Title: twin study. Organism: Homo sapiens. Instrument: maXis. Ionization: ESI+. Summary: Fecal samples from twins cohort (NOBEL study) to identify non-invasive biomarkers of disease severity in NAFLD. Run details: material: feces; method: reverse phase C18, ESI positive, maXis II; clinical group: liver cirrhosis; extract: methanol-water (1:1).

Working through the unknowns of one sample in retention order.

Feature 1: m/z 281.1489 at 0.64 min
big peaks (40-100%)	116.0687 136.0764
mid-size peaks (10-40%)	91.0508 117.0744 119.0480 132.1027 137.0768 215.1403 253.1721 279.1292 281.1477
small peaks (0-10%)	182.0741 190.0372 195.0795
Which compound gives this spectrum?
Ion C14H21N2O4+, likely [M+H]+ of C14H20N2O4; structure open.

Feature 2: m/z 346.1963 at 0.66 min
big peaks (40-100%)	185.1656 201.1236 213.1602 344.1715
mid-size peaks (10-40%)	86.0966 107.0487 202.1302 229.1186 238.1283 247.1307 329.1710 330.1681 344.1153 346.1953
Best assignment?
Ion C15H28N3O6+, likely [M+H]+ of C15H27N3O6; structure open. Confidence 0.96.
Peak assignments: 86.0966 C5H12N+ | 107.0487 C7H7O+ | 201.1236 C9H17N2O3+ | 213.1602 C11H21N2O2+ | 229.1186 C10H17N2O4+ | 238.1283 C9H20NO6+ | 247.1307 C13H17N3O2+• | 329.1710 C15H25N2O6+ loss of NH3 | 346.1953 precursor

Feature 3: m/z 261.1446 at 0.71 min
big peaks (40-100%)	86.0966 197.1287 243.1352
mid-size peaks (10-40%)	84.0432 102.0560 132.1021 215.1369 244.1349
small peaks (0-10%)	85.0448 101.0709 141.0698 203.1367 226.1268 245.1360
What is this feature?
Ion C11H21N2O5+, likely [M+H]+ of C11H20N2O5; structure open. A better scan would help confirm this. Confidence 0.74.
Peak assignments: 84.0432 C4H6NO+ | 86.0966 C5H12N+ | 101.0709 C4H9N2O+ | 132.1021 C6H14NO2+ | 197.1287 C10H17N2O2+ loss of CH2O2 + H2O
Candidates for C11H20N2O5 [M+H]+, with the chance of each: glutamylisoleucine, CCC(C)C(NC(=O)C(N)CCC(=O)O)C(=O)O, p=0.06 | Glu-Leu, CC(C)CC(NC(=O)C(N)CCC(=O)O)C(=O)O, p=0.05 | gamma-Glutamylleucine, CC(C)CC(NC(=O)CCC(N)C(=O)O)C(=O)O, p=0.03 | other, p=0.86

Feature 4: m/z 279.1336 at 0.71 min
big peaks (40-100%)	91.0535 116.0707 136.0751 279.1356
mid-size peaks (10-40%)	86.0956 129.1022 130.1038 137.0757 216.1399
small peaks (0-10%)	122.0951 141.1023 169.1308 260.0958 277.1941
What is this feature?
By mass alone: 141.1023 C7H13N2O+, 129.1022 C6H13N2O+, 116.0707 C5H10NO2+, 91.0535 C7H7+, 86.0956 C5H12N+. Tentative formulas, best first: C14H19N2O4+ (score 0.44, explains 50%). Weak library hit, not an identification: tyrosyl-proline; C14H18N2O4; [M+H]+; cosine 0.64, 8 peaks.

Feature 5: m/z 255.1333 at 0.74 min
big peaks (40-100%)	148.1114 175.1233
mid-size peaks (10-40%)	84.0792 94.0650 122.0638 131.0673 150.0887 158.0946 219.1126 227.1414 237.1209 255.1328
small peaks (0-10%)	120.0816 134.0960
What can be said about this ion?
Likely pyrraline, NC(CCCCn1c(C=O)ccc1CO)C(=O)O or a close isomer (C12H18N2O4, [M+H]+). Likely class: Carboxylic acids and derivatives. Confidence 0.76.
Peak assignments: 94.0650 C6H8N+ | 134.0960 C9H12N+ | 148.1114 C10H14N+ | 175.1233 C11H15N2+ loss of CH4O4 | 219.1126 C12H15N2O2+ loss of 2 H2O | 255.1328 precursor
Candidates for C12H18N2O4 [M+H]+, with the chance of each: pyrraline, NC(CCCCn1c(C=O)ccc1CO)C(=O)O, p=0.47 | other, p=0.53

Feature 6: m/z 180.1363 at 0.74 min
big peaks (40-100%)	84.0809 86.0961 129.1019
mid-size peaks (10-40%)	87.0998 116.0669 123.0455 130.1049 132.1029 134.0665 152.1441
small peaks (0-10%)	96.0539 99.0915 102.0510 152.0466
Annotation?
By mass alone: 86.0961 C5H12N+, 84.0809 C5H10N+. No confident formula. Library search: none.

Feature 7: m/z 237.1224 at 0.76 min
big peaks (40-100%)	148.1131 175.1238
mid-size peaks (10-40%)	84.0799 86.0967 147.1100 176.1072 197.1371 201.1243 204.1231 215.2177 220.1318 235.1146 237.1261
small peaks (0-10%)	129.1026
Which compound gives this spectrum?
Ion formula probably C12H17N2O3+.

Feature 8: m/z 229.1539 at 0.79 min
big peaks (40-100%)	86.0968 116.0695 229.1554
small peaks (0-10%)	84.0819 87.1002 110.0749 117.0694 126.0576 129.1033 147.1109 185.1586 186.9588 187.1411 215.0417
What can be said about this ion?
Ion C11H21N2O3+, likely [M+H]+ of C11H20N2O3; structure open. Likely class: Carboxylic acids and derivatives. A better scan would help confirm this. Confidence 0.93.
Peak assignments: 86.0968 C5H12N+ | 116.0695 C5H10NO2+ | 117.0694 C9H9+ | 229.1554 precursor
Candidates for C11H20N2O3 [M+H]+, with the chance of each: H-Ile-Pro-OH, CCC(C)C(N)C(=O)N1CCCC1C(=O)O, p=0.17 | Leucylproline, CC(C)CC(N)C(=O)N1CCCC1C(=O)O, p=0.13 | other, p=0.70

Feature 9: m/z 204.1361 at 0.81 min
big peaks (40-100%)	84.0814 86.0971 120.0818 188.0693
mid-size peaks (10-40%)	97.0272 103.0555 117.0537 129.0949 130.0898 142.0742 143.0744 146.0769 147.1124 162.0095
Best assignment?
By mass alone: 86.0971 C5H12N+, 84.0814 C5H10N+. No confident formula. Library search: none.

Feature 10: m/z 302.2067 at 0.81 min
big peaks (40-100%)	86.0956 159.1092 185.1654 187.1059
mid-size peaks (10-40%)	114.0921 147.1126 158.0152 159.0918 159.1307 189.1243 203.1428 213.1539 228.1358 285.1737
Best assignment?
Ion formula probably C14H28N3O4+. This spectrum alone may not be enough to confirm it.

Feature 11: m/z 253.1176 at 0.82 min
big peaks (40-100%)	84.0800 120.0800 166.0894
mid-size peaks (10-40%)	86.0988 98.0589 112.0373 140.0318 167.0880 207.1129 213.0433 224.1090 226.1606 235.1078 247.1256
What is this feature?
Likely Ser-phe, NC(CO)C(=O)NC(Cc1ccccc1)C(=O)O or a close isomer (C12H16N2O4, [M+H]+).

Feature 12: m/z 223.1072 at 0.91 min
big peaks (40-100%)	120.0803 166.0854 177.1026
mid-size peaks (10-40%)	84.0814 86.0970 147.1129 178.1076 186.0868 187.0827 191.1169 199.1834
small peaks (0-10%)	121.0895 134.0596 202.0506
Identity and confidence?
Tentatively Glycyl-phenylalanine, NCC(=O)NC(Cc1ccccc1)C(=O)O or a related isomer (C11H14N2O3, [M+H]+). Likely class: Carboxylic acids and derivatives. Confidence 0.58.
Peak assignments: 84.0814 C5H10N+ | 86.0970 C5H12N+ | 120.0803 C8H10N+ | 134.0596 C8H8NO+ loss of C3H7NO2 | 166.0854 C9H12NO2+ loss of C2H3NO | 177.1026 C10H13N2O+ loss of CH2O2
Candidates for C11H14N2O3 [M+H]+, with the chance of each: Glycyl-phenylalanine, NCC(=O)NC(Cc1ccccc1)C(=O)O, p=0.58 | other, p=0.42

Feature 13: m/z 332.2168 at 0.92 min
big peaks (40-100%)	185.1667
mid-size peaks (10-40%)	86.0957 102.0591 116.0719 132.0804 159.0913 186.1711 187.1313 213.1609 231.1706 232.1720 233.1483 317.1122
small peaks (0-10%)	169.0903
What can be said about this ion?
Ion formula probably C15H30N3O5+. A better scan would help confirm this.

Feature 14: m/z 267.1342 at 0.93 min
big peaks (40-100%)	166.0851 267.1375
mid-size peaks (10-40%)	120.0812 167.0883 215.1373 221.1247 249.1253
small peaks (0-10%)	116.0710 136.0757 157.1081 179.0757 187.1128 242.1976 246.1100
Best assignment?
Tentative formulas, best first: C13H19N2O4+ (score 0.55, explains 39%). Top candidate: [M+H]+ of C13H18N2O4. Under C13H19N2O4+: fragment formulas: 166.0851 C9H12NO2+, 136.0757 C8H10NO+, 120.0812 C8H10N+, 116.0710 C5H10NO2+. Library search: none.

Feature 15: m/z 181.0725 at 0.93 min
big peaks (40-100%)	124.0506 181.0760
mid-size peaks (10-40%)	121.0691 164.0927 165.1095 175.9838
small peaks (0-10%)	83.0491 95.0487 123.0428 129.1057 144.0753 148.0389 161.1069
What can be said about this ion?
No confident formula. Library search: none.
